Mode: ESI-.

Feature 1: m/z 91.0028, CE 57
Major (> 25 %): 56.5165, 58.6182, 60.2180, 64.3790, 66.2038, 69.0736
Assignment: Tentative composition C2H3O4-. Possibly formed in the source. Much of the strong signal is not assigned to this ion. It comes off at 187 s.

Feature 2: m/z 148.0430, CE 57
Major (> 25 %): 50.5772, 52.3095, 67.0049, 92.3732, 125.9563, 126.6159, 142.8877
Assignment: Tentative composition C5H10NO2S-. Much of the strong signal is not assigned to this ion. It comes off at 188 s.

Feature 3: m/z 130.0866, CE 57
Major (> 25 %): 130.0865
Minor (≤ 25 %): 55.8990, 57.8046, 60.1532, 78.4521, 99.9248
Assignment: Tentative composition C6H12NO2-. This scan alone may not settle the call. It comes off at 188 s.

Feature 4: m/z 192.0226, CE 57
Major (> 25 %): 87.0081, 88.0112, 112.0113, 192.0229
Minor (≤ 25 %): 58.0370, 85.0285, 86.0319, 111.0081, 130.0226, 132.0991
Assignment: Ion formula C6H7O7-; adduct and structure open. What was isolated is the M+1 isotope of that ion. It comes off at 188 s.

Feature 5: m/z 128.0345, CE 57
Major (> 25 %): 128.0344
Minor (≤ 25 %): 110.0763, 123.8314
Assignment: Tentative composition C5H6NO3-. This scan alone may not settle the call. It comes off at 188 s.

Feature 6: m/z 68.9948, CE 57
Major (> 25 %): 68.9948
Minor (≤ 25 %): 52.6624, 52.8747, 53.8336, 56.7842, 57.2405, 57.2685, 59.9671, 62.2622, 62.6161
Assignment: Reads as inorganic or metal-containing ion. (p = 0.65). It comes off at 189 s.

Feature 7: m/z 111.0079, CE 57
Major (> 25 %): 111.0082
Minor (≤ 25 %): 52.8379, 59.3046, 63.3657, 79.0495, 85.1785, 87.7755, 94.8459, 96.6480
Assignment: Ion formula C5H3O3-; adduct and structure open. This scan alone may not settle the call. Much of the strong signal is not assigned to this ion. It comes off at 189 s.

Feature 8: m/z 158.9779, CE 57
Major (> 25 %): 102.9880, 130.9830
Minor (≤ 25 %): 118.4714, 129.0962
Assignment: Likely magnesium adduct ion: MgC3H3O6-. This scan alone may not settle the call. (p = 0.84). It comes off at 189 s.

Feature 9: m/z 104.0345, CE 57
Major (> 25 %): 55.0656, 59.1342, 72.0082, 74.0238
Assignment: [M-H]- of C3H7NO3, probably SERINE, NC(CO)C(=O)O. Class: Carboxylic acids and derivatives. (p = 0.89). It comes off at 189 s.
Peaks:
- 72.0082: C2H2NO2-
- 74.0238: C2H4NO2- glycinate
Ranked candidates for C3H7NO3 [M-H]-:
- SERINE, NC(CO)C(=O)O 0.89
- not listed 0.11

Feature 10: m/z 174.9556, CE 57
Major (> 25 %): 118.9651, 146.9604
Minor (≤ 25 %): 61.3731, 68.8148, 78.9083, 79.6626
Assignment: Tentative composition CH5O6P2-. Much of the strong signal is not assigned to this ion. It comes off at 189 s.

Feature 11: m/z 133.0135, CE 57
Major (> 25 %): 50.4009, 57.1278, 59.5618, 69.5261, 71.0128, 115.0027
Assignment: Ion formula C4H5O5-; adduct and structure open. (p = 0.92). It comes off at 190 s.
Peaks:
- 71.0128: C3H3O2-
- 115.0027: C4H3O4-

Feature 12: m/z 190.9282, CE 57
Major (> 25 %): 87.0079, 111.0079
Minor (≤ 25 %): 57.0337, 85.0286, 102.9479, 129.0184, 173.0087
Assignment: Reads as inorganic or metal-containing ion. This scan alone may not settle the call. (p = 0.77) The spectrum may be mixed. It comes off at 190 s.

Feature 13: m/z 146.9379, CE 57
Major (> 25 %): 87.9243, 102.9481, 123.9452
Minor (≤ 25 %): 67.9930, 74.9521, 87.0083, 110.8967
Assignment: Likely iron adduct ion: FeC2H3O4-. This scan alone may not settle the call. (p = 0.94). It comes off at 191 s.

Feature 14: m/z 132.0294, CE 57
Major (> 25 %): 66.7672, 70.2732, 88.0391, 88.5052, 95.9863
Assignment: Ion formula C4H6NO4-; adduct and structure open. This scan alone may not settle the call. It comes off at 191 s.

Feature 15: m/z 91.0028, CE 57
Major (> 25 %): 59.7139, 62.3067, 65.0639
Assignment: Tentative composition C2H3O4-. Possibly formed in the source. Much of the strong signal is not assigned to this ion. It comes off at 191 s.

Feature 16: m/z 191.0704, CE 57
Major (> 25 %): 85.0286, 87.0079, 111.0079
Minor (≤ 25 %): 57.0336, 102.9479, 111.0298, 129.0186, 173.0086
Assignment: Candidate ion formulas, none certain: C11H11O3- (72% of fragment height). Top candidate: [M-H]- of C11H12O3. Assuming C11H11O3-: peaks explained: 111.0079 C5H3O3-, 87.0079 C3H3O3-, 85.0286 C4H5O2-, 57.0336 C3H5O-. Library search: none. The spectrum may be mixed. It comes off at 192 s.

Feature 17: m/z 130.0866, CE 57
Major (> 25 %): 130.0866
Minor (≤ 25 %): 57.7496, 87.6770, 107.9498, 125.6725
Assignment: Tentative composition C6H12NO2-. This scan alone may not settle the call. It comes off at 193 s.

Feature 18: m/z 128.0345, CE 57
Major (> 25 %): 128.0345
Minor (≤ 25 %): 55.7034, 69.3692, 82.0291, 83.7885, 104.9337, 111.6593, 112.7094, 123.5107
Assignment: Ion formula C5H6NO3-; adduct and structure open. This scan alone may not settle the call. It comes off at 193 s.

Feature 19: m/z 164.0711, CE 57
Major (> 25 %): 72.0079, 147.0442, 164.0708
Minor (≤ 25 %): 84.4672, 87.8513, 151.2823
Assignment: Best structure, with high confidence: Phenylalanine, NC(Cc1ccccc1)C(=O)O (C9H11NO2, [M-H]-). Class: Carboxylic acids and derivatives. (p = 0.97). It comes off at 193 s.
Peaks:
- 72.0079: C2H2NO2-
- 147.0442: C9H7O2-
- 164.0708: C9H10NO2- precursor
Ranked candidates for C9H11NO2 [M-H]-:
- Phenylalanine, NC(Cc1ccccc1)C(=O)O 0.97
- not listed 0.03

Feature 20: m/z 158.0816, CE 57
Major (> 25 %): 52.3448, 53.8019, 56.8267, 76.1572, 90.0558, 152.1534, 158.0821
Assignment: Tentative composition C7H12NO3-. This scan alone may not settle the call. Much of the strong signal is not assigned to this ion. It comes off at 194 s.

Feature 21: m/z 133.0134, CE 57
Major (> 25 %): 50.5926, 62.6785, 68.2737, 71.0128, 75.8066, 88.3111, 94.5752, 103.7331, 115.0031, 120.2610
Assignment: Ion formula C4H5O5-; adduct and structure open. Much of the strong signal is not assigned to this ion. It comes off at 195 s.

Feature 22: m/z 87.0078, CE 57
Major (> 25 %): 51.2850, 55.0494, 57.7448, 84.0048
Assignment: Ion formula C3H3O3-; adduct and structure open. This ion alone may not settle the call. Much of the strong signal is not assigned to this ion. It comes off at 197 s.

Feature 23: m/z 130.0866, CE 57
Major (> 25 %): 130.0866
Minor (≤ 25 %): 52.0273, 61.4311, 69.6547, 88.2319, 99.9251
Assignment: Tentative composition C6H12NO2-. This scan alone may not settle the call. It comes off at 197 s.

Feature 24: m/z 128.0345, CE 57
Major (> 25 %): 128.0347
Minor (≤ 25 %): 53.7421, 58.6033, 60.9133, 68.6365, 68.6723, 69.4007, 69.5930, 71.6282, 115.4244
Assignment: Ion formula C5H6NO3-; adduct and structure open. This scan alone may not settle the call. It comes off at 197 s.

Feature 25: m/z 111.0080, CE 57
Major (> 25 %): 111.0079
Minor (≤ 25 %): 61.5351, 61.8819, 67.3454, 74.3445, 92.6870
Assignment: Ion formula C5H3O3-; adduct and structure open. This scan alone may not settle the call. It comes off at 197 s.

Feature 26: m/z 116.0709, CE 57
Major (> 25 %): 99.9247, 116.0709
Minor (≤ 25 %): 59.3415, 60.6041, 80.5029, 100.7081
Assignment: Ion formula C5H10NO2-; adduct and structure open. This scan alone may not settle the call. It comes off at 198 s.

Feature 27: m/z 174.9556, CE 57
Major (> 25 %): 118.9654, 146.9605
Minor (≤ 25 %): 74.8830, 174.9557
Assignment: Reads as inorganic or metal-containing ion. This scan alone may not settle the call. (p = 0.77). It comes off at 198 s.

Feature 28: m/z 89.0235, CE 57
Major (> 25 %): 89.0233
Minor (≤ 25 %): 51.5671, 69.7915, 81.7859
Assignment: Tentative composition C3H5O3-. Possibly formed in the source. It comes off at 198 s.

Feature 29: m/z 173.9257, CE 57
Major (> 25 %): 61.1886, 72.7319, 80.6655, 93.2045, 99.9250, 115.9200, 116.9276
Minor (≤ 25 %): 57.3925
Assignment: Reads as metal adduct ion. (p = 0.86). It comes off at 199 s.

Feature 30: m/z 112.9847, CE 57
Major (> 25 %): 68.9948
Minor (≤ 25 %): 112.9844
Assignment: [M-H]- of C2HF3O2, probably Trifluoroacetic acid, O=C(O)C(F)(F)F. Class: Carboxylic acids and derivatives. This scan alone may not settle the call. (p = 0.77). It comes off at 200 s.
Peaks:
- 68.9948: CF3-
- 112.9844: C2F3O2- precursor
Ranked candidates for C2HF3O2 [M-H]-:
- Trifluoroacetic acid, O=C(O)C(F)(F)F 0.77
- not listed 0.23

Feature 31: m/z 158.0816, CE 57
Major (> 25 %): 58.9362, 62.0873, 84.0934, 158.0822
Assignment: Tentative composition C7H12NO3-. This scan alone may not settle the call. It comes off at 201 s.

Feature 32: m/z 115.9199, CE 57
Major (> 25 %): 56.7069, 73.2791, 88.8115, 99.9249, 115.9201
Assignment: Reads as inorganic or metal-containing ion. This scan alone may not settle the call. (p = 0.78) The spectrum may be mixed. It comes off at 201 s.

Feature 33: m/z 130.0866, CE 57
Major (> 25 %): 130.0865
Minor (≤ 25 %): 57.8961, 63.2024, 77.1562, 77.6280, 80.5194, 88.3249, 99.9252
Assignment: Tentative composition C6H12NO2-. This scan alone may not settle the call. It comes off at 201 s.

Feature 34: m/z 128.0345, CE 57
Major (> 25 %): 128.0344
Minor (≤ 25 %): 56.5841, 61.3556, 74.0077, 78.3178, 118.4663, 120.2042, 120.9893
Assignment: Ion formula C5H6NO3-; adduct and structure open. This scan alone may not settle the call. It comes off at 201 s.

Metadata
MS platform: Thermo Q Exactive HF hybrid Orbitrap
Treatment: Naphazolinehydrochloride
Medium: Brain Heart Infusion
Run type: medium control
Material: bacterial growth medium
Dose: 20 µM
This injection: sample source: bacterial growth media
Title: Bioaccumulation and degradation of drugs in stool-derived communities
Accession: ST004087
